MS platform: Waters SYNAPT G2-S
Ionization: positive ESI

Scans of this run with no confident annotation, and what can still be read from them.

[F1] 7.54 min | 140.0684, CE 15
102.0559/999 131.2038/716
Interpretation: Ion formula probably C5H11NNaO2+. Another ion of the same compound would help confirm this. (p = 0.76).
Peak assignments: 102.0559 C4H8NO2+ loss of CH3Na

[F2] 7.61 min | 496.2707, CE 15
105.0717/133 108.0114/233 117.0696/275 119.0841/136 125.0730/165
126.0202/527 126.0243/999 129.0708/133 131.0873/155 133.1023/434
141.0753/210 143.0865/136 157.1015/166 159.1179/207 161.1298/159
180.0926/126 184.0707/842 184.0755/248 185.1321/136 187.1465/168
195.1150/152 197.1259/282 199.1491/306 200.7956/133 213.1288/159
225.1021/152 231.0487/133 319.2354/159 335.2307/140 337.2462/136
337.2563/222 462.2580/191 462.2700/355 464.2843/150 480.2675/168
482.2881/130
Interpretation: Low-mass fragments fit 157.1015 C12H13+, 143.0865 C11H11+, 129.0708 C10H9+, 117.0696 C9H9+. Formula: undetermined. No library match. The spectrum may be mixed.

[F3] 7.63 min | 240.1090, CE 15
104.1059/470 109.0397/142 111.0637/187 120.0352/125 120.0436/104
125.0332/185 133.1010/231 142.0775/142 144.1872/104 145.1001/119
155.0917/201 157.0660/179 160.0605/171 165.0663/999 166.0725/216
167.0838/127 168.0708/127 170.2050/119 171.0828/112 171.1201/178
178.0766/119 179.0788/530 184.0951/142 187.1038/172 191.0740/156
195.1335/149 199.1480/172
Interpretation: Ion formula C9H14N5O3+; adduct and structure open. This scan alone may not settle the call.

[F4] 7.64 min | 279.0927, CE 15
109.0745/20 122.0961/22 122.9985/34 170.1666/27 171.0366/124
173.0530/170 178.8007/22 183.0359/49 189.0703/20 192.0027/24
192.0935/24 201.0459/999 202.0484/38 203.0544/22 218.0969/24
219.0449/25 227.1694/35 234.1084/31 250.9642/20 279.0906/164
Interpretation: [M+H]+ of C18H15OP, probably Triphenylphosphine oxide, O=P(c1ccccc1)(c1ccccc1)c1ccccc1. Class: Benzene and substituted derivatives. (p = 0.71).
Peak assignments: 201.0459 C12H10OP+ (piece *P(=O)(c1ccccc1)c1ccccc1); 279.0906 precursor
Ranked candidates for C18H15OP [M+H]+: 0.71 Triphenylphosphine oxide, O=P(c1ccccc1)(c1ccccc1)c1ccccc1; 0.29 none of these

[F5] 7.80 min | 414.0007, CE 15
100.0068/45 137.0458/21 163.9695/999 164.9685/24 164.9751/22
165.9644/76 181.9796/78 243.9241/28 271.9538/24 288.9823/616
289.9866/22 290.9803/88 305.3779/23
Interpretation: Reads as inorganic or metal-containing ion. (p = 0.80)

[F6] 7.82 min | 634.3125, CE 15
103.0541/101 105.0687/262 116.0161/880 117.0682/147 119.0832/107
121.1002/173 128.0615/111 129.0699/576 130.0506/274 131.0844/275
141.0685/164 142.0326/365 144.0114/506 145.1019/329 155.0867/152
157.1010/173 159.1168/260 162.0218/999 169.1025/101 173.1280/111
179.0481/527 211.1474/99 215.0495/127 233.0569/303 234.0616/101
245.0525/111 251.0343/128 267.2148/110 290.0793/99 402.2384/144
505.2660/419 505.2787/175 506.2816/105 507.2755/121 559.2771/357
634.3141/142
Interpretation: Ion formula probably C32H48N3O8S+. (p = 0.58).
Peak assignments: 103.0541 C8H7+; 116.0161 C4H6NOS+; 121.1002 C9H13+; 128.0615 C10H8+•; 129.0699 C10H9+; 130.0506 C5H8NO3+; 142.0326 C6H8NOS+; 144.0114 C5H6NO2S+; 145.1019 C11H13+; 157.1010 C12H13+; 159.1168 C12H15+; 162.0218 C5H8NO3S+; 173.1280 C8H17N2O2+; 211.1474 C16H19+; 233.0569 C11H9N2O4+; 245.0525 C9H11NO7+•; 267.2148 C17H31S+; 290.0793 C10H16N3O5S+; 402.2384 C22H32N3O4+; 505.2787 C28H41O8+; 506.2816 C30H40N3O2S+; 634.3141 precursor

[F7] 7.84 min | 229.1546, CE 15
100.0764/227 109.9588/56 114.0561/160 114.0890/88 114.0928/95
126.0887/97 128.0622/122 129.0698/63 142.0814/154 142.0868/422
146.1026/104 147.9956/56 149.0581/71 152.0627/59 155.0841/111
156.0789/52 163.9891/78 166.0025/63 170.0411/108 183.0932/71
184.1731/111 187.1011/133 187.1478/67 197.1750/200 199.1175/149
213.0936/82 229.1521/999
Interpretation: Low-mass fragments fit 142.0868 C7H12NO2+, 100.0764 C5H10NO+. Formula: undetermined. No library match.

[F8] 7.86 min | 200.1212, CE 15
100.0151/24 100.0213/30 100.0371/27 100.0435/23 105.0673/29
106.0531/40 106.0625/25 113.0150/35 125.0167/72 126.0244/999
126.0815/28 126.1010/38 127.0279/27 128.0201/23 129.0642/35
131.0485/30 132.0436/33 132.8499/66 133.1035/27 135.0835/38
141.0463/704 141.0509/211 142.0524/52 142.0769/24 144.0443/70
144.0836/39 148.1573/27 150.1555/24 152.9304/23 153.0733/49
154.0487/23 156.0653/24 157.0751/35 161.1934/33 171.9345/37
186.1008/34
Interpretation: Ion formula probably C9H18N3S+. This scan alone may not settle the call. (p = 0.76).
Peak assignments: 126.0244 C5H6N2S+•

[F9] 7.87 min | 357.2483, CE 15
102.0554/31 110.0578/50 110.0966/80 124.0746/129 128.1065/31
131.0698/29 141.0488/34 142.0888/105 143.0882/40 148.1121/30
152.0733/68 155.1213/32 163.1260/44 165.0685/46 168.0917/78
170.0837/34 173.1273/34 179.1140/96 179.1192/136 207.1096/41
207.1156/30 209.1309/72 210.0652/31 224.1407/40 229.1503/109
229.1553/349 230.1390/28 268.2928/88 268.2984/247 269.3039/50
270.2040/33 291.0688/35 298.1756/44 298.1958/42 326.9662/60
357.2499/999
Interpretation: Neutral losses: C3H9N to 298.1756. Low-mass fragments fit 148.1121 C10H14N+, 110.0966 C7H12N+, 102.0554 C4H8NO2+. Formula: undetermined. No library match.

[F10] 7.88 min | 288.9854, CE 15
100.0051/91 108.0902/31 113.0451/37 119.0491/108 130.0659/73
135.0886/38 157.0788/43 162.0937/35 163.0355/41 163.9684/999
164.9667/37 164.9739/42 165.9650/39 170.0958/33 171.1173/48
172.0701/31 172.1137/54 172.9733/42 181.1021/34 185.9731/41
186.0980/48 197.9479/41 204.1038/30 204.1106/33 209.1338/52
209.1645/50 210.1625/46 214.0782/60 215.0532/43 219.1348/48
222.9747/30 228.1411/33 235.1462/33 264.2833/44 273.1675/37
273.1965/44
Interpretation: Ranked ion formulas (unconfirmed): C10H10ClN2O2S2+ (score 0.09, explains 43%). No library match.

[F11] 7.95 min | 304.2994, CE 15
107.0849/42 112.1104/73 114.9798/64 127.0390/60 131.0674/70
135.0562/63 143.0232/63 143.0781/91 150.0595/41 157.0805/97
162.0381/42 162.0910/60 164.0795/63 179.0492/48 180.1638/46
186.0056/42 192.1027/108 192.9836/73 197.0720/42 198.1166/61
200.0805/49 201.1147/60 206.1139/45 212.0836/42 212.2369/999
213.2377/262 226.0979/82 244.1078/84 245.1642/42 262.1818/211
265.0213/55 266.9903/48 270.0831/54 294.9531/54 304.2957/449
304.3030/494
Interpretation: Tentatively Benzododecinium, CCCCCCCCCCCC[N+](C)(C)Cc1ccccc1 or a related isomer (C21H38N, [M]+). Class: Benzene and substituted derivatives. (p = 0.56).
Peak assignments: 107.0849 C8H11+; 212.2369 C14H30N+ loss of C7H8; 304.3030 precursor
Ranked candidates for C21H38N [M]+: 0.56 Benzododecinium, CCCCCCCCCCCC[N+](C)(C)Cc1ccccc1; 0.44 none of these

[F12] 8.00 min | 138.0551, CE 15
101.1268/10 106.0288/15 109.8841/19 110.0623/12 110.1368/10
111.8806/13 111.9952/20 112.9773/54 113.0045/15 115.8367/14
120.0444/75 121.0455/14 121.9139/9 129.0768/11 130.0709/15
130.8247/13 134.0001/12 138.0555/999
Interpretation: Ion formula C7H8NO2+; adduct and structure open. This scan alone may not settle the call.

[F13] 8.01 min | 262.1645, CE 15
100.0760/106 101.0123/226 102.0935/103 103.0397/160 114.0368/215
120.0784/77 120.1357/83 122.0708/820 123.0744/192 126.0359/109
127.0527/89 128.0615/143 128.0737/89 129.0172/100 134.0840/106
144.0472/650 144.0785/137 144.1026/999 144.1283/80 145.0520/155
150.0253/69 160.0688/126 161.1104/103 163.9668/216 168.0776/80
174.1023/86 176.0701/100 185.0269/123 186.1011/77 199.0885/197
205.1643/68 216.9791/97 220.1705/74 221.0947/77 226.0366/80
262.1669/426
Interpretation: Low-mass fragments fit 174.1023 C10H12N3+, 144.1026 C7H14NO2+, 122.0708 C6H8N3+, 103.0397 C4H7O3+, 100.0760 C5H10NO+. Formula: undetermined. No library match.

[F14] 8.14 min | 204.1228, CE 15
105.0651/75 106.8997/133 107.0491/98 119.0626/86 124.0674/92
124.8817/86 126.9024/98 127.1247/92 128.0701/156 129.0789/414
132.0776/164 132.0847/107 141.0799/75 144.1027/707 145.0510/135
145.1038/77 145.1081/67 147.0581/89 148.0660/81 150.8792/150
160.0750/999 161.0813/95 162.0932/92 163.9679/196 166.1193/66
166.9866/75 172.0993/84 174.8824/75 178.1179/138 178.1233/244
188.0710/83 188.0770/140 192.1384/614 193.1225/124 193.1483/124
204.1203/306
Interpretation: Ion formula probably C9H18NO4+. This scan alone may not settle the call. Some main peaks are unassigned, so the spectrum may be mixed.

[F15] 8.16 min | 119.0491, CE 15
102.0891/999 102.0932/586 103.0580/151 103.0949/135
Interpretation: Ion formula C8H7O+; adduct and structure open. Possibly formed in the source. Some main peaks are unassigned, so the spectrum may be mixed.

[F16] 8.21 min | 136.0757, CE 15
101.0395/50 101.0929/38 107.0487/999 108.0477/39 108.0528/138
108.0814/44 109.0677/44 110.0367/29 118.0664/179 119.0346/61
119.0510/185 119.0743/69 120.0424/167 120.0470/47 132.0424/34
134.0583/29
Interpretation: Ion formula probably C8H10NO+. This scan alone may not settle the call. (p = 0.89).
Peak assignments: 101.0395 C8H5+ loss of H2O + NH3; 107.0487 C7H7O+ loss of CH3N; 108.0814 C7H10N+ loss of CO
